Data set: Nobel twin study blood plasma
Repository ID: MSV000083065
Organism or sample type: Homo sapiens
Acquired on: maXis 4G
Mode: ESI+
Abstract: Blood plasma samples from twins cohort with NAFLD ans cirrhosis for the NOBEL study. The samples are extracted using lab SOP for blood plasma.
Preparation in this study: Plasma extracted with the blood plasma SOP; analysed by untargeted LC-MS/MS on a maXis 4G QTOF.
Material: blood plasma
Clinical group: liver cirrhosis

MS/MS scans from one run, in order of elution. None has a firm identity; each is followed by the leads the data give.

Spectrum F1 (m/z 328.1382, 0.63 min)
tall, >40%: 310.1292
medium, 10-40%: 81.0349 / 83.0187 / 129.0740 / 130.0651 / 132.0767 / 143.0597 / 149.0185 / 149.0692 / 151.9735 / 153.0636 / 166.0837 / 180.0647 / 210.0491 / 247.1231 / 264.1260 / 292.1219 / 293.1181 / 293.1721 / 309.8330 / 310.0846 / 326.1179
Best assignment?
The ion is C15H22NO7+. This scan alone may not settle the call.

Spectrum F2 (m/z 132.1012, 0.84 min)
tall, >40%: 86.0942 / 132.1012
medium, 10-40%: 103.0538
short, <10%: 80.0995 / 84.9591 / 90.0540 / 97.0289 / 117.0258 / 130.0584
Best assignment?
The ion is C6H14NO2+. This scan alone may not settle the call.

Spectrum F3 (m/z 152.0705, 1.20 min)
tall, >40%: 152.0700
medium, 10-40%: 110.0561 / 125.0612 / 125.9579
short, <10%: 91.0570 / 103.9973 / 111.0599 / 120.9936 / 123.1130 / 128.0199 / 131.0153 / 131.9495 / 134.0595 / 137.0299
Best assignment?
Ion C8H10NO2+, likely [M+H]+ of C8H9NO2; structure open.

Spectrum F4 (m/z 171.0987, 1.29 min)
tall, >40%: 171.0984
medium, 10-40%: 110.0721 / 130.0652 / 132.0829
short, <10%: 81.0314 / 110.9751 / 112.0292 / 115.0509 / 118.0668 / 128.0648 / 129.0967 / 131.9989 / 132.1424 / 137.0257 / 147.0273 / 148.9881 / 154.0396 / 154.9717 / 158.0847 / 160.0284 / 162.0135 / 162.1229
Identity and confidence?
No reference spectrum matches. Formula: undetermined.

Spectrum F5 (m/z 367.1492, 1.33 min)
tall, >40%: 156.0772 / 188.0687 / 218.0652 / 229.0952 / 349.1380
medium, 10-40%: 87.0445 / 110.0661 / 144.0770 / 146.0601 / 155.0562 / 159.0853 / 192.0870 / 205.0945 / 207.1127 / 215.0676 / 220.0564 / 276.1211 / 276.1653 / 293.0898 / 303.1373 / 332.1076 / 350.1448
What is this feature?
Tentative composition C17H23N2O7+. This scan alone may not settle the call.

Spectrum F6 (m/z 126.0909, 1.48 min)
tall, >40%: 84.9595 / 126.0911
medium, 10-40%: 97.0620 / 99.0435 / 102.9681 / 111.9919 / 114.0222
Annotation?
Tentative composition C7H12NO+. This scan alone may not settle the call.

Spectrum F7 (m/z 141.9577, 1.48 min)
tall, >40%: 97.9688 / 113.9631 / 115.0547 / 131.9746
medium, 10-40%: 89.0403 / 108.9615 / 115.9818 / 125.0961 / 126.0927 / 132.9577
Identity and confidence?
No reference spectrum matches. Formula: undetermined. Losses from the precursor: CO to 113.9631, CO2 to 97.9688.

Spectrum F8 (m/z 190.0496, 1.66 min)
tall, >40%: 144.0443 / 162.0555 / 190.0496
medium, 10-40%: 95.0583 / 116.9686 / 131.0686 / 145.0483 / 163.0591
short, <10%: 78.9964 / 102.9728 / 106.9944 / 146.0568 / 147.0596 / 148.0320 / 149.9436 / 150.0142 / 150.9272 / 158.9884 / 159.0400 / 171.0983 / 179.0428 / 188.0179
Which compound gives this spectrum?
Ion C10H8NO3+, likely [M+H]+ of C10H7NO3; structure open.
